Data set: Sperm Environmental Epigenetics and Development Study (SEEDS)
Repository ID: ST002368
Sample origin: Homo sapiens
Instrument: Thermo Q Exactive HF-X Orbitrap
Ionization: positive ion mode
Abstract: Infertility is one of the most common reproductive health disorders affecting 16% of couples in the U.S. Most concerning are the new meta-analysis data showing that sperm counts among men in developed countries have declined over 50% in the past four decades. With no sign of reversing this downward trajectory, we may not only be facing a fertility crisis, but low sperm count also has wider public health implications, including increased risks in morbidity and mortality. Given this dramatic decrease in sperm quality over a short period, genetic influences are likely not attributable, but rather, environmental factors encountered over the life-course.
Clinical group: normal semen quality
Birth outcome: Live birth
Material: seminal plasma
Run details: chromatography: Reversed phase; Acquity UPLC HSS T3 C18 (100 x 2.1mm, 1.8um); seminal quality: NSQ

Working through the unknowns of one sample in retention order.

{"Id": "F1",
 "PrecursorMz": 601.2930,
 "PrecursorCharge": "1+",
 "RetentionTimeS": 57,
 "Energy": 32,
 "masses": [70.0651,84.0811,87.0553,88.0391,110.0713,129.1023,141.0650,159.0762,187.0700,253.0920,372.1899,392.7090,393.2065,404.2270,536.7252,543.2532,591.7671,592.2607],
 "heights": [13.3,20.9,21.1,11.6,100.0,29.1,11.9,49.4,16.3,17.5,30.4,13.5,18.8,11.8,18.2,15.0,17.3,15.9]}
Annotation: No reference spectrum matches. No confident formula. By mass alone: 159.0762 C6H11N2O3+, 129.1023 C6H13N2O+, 110.0713 C5H8N3+, 88.0391 C3H6NO2+, 87.0553 C3H7N2O+, 84.0811 C5H10N+, 70.0651 C4H8N+. The spectrum may be mixed.

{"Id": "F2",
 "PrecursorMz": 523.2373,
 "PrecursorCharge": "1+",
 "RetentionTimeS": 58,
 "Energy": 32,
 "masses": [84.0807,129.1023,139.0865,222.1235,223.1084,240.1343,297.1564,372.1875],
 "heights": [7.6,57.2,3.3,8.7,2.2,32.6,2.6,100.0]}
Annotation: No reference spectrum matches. Ranked ion formulas (unconfirmed): C28H35N4O4S+ 0.12. By mass alone: 129.1023 C6H13N2O+, 84.0807 C5H10N+.

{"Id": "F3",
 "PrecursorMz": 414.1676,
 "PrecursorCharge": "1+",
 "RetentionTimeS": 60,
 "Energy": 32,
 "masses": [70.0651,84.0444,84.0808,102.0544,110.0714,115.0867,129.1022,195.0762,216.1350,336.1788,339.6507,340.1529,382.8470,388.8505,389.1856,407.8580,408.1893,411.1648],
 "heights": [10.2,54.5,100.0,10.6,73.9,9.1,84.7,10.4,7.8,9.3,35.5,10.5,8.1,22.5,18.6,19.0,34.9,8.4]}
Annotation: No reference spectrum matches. No confident formula. By mass alone: 129.1022 C6H13N2O+, 115.0867 C5H11N2O+, 110.0714 C5H8N3+, 102.0544 C4H8NO2+, 84.0808 C5H10N+, 84.0444 C4H6NO+, 70.0651 C4H8N+.

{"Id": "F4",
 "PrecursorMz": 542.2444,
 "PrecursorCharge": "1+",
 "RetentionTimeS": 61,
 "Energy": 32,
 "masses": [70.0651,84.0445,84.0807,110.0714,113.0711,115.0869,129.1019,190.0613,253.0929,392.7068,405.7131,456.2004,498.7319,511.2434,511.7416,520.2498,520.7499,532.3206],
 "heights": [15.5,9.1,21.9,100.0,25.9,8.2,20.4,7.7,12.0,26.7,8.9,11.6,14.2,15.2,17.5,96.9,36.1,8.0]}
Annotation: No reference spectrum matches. No confident formula. By mass alone: 115.0869 C5H11N2O+, 113.0711 C5H9N2O+, 110.0714 C5H8N3+, 84.0807 C5H10N+, 84.0445 C4H6NO+, 70.0651 C4H8N+. The spectrum may be mixed.

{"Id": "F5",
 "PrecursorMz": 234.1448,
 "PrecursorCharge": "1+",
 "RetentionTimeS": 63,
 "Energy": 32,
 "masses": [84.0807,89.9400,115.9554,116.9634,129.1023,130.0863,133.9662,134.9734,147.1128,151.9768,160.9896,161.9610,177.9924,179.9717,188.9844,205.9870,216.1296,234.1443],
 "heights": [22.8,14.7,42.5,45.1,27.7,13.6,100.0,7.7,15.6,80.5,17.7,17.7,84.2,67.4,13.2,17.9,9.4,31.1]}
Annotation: The ion is C9H20N3O4+. This scan alone may not settle the call. Much of the strong signal is not assigned to this ion. The spectrum may be mixed.

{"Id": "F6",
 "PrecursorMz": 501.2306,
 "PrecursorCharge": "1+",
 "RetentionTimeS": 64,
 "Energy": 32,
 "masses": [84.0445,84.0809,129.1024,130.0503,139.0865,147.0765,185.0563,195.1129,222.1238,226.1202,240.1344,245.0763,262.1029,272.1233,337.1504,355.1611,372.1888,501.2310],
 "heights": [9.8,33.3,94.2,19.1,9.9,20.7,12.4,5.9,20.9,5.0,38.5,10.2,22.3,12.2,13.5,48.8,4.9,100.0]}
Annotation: Tentative composition C20H33N6O9+. Estimated probability 0.81.
Annotated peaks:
501.2310 = C20H33N6O9+ (precursor)
372.1888 = C15H26N5O6+ (loss of C5H7NO3)
355.1611 = C15H23N4O6+ (loss of C5H10N2O3)
262.1029 = C9H16N3O6+
245.0763 = C9H13N2O6+
240.1344 = C11H18N3O3+
222.1238 = C11H16N3O2+
195.1129 = C10H15N2O2+
147.0765 = C5H11N2O3+
139.0865 = C7H11N2O+
130.0503 = C5H8NO3+
129.1024 = C6H13N2O+
84.0809 = C5H10N+
84.0445 = C4H6NO+

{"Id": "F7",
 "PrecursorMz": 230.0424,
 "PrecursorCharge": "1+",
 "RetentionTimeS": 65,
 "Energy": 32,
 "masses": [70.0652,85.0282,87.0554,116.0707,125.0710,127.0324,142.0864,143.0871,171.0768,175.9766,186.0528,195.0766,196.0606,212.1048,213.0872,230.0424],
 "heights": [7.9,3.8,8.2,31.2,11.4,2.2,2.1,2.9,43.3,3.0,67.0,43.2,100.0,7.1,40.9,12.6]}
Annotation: The ion is C10H9NNaO4+. Another ion of the same compound would help confirm this. Much of the strong signal is not assigned to this ion. The spectrum may be mixed.

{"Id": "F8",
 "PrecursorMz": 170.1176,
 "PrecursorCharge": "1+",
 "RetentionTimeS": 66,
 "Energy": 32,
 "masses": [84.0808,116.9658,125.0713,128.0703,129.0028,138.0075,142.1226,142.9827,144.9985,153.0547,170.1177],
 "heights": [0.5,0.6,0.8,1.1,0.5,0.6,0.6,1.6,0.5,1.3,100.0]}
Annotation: C9H16NO2+; most likely C9H15NO2 as [M+H]+. No structure assigned.

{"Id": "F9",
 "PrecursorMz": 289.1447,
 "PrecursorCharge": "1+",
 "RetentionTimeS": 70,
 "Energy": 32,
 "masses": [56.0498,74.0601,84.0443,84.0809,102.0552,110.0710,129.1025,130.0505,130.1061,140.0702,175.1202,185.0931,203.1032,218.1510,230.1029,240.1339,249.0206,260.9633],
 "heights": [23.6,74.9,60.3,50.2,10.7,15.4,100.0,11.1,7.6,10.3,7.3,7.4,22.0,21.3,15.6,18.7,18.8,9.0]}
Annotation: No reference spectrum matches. No confident formula. By mass alone: 129.1025 C6H13N2O+, 110.0710 C5H8N3+, 102.0552 C4H8NO2+, 84.0809 C5H10N+, 84.0443 C4H6NO+, 74.0601 C3H8NO+, 56.0498 C3H6N+.

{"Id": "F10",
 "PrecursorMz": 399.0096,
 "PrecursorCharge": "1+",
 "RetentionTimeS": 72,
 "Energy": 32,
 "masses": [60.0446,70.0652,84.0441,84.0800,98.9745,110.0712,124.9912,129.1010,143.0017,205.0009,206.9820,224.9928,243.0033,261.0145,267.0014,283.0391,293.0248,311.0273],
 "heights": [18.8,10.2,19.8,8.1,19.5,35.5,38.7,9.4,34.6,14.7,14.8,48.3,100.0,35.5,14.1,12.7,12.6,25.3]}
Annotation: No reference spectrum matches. Ranked ion formulas (unconfirmed): C9H13N4O10P2+ 0.72. Top candidate: [M+H]+ of C9H12N4O10P2. If C9H13N4O10P2+: main product ions: 206.9820 C2H9O7P2+, 205.0009 C5H6N2O5P+, 143.0017 C2H9O3P2+, 110.0712 C5H8N3+, 84.0800 C5H10N+, 84.0441 C4H6NO+, 70.0652 C4H8N+, 60.0446 C2H6NO+.

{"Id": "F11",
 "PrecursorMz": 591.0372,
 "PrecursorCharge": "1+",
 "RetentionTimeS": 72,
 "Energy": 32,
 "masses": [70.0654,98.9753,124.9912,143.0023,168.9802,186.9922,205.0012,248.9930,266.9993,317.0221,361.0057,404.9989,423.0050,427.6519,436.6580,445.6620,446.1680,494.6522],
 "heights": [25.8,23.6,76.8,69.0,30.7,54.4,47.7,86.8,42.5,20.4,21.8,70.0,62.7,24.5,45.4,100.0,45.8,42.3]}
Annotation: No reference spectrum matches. No confident formula. By mass alone: 70.0654 C4H8N+.

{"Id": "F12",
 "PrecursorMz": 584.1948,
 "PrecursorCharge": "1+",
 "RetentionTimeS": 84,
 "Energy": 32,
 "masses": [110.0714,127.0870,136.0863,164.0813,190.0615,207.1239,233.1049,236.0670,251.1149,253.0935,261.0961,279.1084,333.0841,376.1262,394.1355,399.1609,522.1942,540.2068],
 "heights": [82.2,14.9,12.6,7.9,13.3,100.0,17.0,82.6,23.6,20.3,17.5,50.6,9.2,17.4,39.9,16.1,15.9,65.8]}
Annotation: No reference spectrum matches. No confident formula. Neutral losses: CO2 to 540.2068. By mass alone: 164.0813 C8H10N3O+, 127.0870 C6H11N2O+, 110.0714 C5H8N3+.

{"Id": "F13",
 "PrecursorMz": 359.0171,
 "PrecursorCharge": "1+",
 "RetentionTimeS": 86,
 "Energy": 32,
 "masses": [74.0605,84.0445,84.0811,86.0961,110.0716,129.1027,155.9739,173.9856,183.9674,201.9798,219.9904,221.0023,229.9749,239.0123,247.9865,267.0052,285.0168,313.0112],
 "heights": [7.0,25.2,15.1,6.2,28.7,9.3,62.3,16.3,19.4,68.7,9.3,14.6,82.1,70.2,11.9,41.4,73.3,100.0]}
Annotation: Reads as iron adduct ion (FeC11H15N2O8+). Estimated probability 0.64.

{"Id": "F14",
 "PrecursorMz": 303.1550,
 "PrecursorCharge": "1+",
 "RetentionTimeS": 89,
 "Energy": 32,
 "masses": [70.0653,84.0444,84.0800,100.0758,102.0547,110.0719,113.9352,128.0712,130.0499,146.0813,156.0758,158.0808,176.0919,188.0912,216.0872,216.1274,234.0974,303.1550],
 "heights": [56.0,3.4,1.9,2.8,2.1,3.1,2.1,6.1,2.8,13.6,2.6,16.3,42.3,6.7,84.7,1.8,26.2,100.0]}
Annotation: A weak lead: CAR 4:1;O2, C11H19NO6, [M+CH3CN+H]+. Another ion of the same compound would help confirm this. Estimated probability 0.52.
Annotated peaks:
303.1550 = C13H23N2O6+ (precursor)
234.0974 = C9H16NO6+ (loss of C4H7N)
216.0872 = C9H14NO5+ (loss of C4H9NO)
188.0912 = C8H14NO4+ (loss of C5H9NO2)
176.0919 = C7H14NO4+ (loss of C6H9NO2)
158.0808 = C7H12NO3+ (loss of C6H11NO3)
146.0813 = C6H12NO3+ (loss of C7H11NO3)
128.0712 = C6H10NO2+ (loss of C7H13NO4)
70.0653 = C4H8N+

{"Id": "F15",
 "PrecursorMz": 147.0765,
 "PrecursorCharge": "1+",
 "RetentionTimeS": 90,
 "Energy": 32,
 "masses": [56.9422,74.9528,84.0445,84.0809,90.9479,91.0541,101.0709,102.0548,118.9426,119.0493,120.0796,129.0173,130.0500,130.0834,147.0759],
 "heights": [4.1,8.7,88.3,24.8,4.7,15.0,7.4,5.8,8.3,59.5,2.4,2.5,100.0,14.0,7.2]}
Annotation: [M+H]+ of C5H10N2O3; a weak lead is Glutamine, NC(=O)CCC(N)C(=O)O or something close to it. Estimated probability 0.68.
Annotated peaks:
147.0759 = C5H11N2O3+ (precursor)
130.0500 = C5H8NO3+ (loss of NH3)
102.0548 = C4H8NO2+ (loss of CH3NO)
101.0709 = C4H9N2O+ (loss of CH2O2)
84.0445 = C4H6NO+ (loss of CH5NO2)
Chance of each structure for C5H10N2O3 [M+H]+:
Glutamine, NC(=O)CCC(N)C(=O)O 45%
none of these 55%

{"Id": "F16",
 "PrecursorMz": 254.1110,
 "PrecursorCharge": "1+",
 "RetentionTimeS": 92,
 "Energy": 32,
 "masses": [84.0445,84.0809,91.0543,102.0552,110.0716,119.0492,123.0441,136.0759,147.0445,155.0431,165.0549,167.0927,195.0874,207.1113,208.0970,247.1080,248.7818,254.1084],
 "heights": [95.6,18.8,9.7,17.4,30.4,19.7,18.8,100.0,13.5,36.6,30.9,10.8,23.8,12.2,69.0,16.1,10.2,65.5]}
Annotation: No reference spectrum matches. No confident formula. By mass alone: 110.0716 C5H8N3+, 102.0552 C4H8NO2+, 84.0809 C5H10N+, 84.0445 C4H6NO+.

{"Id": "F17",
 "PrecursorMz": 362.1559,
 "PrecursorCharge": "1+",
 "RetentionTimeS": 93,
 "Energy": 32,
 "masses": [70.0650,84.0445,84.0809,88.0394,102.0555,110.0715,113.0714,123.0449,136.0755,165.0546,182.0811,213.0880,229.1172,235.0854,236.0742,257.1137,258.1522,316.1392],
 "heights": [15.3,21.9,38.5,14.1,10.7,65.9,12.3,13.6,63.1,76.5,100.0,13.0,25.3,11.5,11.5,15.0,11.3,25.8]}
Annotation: Tentative composition C14H24N3O8+. This scan alone may not settle the call. Estimated probability 0.88. The spectrum may be mixed.
Annotated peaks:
257.1137 = C11H17N2O5+ (loss of C3H7NO3)
213.0880 = C9H13N2O4+ (loss of C5H11NO4)
182.0811 = C9H12NO3+ (loss of C5H12N2O5)
165.0546 = C9H9O3+ (loss of C5H15N3O5)
136.0755 = C8H10NO+
123.0449 = C7H7O2+
113.0714 = C5H9N2O+
110.0715 = C5H8N3+
102.0555 = C4H8NO2+
88.0394 = C3H6NO2+
84.0809 = C5H10N+
84.0445 = C4H6NO+
70.0650 = C4H8N+
Chance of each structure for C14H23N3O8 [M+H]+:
CCC(NC(C)=O)C(=O)NC(CCC(=O)O)C(=O)NC(CO)C(=O)O (in silico) 4%
CC(=O)NC(C)(C)C(=O)NC(CCC(=O)O)C(=O)NC(CO)C(=O)O (in silico) 3%
CC1(N(CC(=O)O)CC(=O)O)CN(CC(=O)O)CCN(CC(=O)O)C1 3%
none of these 90%

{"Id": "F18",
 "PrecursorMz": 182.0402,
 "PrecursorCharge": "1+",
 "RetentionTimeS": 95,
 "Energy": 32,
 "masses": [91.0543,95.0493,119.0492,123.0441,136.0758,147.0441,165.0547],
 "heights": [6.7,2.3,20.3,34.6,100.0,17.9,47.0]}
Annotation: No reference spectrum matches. No confident formula. By mass alone: 123.0441 C7H7O2+, 91.0543 C7H7+. The spectrum may be mixed.

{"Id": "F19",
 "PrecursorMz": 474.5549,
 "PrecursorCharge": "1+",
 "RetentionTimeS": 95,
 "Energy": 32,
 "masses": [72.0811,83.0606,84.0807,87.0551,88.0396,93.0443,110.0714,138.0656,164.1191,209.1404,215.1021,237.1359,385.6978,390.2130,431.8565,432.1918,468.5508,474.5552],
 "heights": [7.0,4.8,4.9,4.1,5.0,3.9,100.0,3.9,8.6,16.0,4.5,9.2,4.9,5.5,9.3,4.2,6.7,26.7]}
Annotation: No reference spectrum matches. No confident formula. By mass alone: 110.0714 C5H8N3+, 72.0811 C4H10N+.

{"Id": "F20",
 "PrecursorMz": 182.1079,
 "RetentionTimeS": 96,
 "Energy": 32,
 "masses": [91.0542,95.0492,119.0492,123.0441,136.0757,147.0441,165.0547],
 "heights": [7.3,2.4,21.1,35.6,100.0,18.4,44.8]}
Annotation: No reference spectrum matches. No confident formula. The spectrum may be mixed.

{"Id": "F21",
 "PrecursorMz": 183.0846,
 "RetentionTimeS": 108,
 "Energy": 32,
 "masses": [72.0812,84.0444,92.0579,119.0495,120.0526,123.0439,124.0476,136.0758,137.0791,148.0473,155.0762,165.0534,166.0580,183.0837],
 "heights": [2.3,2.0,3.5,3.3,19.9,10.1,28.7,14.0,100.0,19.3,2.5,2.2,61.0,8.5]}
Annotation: The ion is C9H12NO3+. What was isolated is the M+1 isotope of that ion.

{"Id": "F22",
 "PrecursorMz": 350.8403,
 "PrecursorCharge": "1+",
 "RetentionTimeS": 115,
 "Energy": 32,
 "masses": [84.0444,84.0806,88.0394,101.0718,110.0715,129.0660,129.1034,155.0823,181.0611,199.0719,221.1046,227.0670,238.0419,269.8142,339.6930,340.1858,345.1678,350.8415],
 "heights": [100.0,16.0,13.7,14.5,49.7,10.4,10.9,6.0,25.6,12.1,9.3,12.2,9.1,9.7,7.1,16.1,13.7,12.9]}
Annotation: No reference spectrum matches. No confident formula. By mass alone: 129.0660 C5H9N2O2+, 110.0715 C5H8N3+, 88.0394 C3H6NO2+, 84.0806 C5H10N+, 84.0444 C4H6NO+.

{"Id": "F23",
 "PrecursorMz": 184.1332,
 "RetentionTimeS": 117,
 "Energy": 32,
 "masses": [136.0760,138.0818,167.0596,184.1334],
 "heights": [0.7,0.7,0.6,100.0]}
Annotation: Tentative composition C10H18NO2+.

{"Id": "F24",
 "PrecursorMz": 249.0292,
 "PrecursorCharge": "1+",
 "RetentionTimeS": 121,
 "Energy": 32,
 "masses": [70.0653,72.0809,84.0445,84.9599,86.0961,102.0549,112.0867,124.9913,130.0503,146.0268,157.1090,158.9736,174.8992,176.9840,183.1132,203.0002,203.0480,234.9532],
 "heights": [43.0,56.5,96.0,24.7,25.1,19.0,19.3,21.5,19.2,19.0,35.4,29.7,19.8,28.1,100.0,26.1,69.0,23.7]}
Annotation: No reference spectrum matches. No confident formula. By mass alone: 130.0503 C5H8NO3+, 102.0549 C4H8NO2+, 84.0445 C4H6NO+, 70.0653 C4H8N+.

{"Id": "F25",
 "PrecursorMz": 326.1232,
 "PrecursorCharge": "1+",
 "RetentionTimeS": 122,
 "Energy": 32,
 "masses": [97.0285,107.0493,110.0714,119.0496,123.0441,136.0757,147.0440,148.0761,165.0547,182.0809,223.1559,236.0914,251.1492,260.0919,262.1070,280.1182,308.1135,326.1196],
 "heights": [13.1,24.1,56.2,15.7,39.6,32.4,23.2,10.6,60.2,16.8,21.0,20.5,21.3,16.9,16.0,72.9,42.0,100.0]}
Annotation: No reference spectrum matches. No confident formula. Neutral losses: H2O to 308.1135, CH2O2 to 280.1182, CH2O2 + H2O to 262.1070, C8H13NO5 to 123.0441. By mass alone: 136.0757 C8H10NO+, 123.0441 C7H7O2+, 110.0714 C5H8N3+, 107.0493 C7H7O+, 97.0285 C5H5O2+.
